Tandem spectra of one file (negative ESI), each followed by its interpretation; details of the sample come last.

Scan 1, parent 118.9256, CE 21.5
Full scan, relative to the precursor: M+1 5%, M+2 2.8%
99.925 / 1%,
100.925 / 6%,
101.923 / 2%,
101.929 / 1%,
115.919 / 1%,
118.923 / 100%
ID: Likely inorganic or metal-containing ion. Observed at 295 s.

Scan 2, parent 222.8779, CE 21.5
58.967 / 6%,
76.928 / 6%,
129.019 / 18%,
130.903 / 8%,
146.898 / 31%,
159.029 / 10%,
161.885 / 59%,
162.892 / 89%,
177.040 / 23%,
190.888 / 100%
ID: Likely inorganic or metal-containing ion. Observed at 298 s.

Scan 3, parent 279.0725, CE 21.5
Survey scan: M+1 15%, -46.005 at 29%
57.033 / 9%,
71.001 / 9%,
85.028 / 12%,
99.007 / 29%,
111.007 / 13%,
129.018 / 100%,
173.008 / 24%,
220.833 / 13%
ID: Ion formula C10H15O9-; adduct and structure open. Observed at 298 s.

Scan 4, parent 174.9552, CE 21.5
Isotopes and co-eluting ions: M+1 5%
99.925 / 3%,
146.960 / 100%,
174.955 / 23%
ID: Likely inorganic or metal-containing ion. Observed at 298 s.

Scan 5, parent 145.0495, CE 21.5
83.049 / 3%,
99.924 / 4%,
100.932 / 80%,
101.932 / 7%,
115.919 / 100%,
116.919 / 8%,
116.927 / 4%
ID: Likely inorganic or metal-containing ion. The spectrum may be mixed. Observed at 299 s.

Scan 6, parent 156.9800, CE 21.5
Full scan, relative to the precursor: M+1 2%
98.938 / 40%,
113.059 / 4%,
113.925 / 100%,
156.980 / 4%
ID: Likely inorganic or metal-containing ion. Observed at 300 s.

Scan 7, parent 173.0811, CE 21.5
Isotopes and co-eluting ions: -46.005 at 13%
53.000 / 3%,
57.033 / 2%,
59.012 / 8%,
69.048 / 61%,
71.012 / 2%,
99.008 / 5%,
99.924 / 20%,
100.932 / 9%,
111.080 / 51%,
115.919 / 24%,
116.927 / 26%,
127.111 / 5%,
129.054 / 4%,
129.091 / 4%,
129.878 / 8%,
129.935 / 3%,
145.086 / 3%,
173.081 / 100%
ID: Likely inorganic or metal-containing ion. This scan alone may not settle the call. Observed at 301 s.

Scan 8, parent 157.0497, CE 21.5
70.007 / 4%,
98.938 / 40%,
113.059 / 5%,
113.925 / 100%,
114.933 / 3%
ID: Likely inorganic or metal-containing ion. The spectrum may be mixed. Observed at 302 s.

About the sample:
Organism or sample type: Solanum lycopersicum
Mass spectrometer: Thermo Q Exactive Plus Orbitrap
Sample metadata: treatment: control (no waterlogging); extract: isopropanol/chloroform/methanol lipid extraction; material: roots; strain: Moneymaker; method: C30 reversed phase, negative mode; chromatography: Reversed phase; Thermo Accucore C30 (150 x 2.1mm,2.6um)
Data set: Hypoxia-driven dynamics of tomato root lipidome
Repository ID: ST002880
